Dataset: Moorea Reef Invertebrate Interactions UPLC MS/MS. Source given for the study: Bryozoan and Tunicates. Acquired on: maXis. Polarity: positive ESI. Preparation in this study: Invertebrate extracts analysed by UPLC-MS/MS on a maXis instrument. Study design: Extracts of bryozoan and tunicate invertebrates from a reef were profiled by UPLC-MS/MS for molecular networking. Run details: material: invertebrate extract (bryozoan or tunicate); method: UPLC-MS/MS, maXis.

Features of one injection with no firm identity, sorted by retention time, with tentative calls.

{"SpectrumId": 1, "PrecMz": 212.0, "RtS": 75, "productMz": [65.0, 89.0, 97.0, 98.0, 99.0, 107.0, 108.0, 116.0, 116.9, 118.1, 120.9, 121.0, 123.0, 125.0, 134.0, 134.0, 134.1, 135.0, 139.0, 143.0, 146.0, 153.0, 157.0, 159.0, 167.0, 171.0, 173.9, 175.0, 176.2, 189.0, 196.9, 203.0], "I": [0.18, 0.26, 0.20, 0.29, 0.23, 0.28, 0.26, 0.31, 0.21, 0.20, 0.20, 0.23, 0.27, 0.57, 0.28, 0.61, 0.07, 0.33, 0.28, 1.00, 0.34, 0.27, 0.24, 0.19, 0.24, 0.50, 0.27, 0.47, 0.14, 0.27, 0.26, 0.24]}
Reads as inorganic or metal-containing ion.

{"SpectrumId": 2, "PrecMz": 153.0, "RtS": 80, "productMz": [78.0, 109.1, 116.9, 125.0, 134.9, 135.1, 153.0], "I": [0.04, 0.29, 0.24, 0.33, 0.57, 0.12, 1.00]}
Reads as inorganic or metal-containing ion. A better scan would help confirm this.

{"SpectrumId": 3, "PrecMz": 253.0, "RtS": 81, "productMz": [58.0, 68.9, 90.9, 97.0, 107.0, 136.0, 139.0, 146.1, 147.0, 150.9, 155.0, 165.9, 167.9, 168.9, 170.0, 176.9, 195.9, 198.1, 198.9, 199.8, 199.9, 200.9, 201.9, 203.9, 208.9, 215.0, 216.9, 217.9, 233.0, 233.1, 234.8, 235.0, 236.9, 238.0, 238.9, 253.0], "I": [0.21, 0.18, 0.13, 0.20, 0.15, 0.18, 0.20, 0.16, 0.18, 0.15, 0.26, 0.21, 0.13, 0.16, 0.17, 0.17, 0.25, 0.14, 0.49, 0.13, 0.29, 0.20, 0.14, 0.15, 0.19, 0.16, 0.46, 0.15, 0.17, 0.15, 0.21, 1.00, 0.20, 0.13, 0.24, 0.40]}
Reads as inorganic or metal-containing ion.
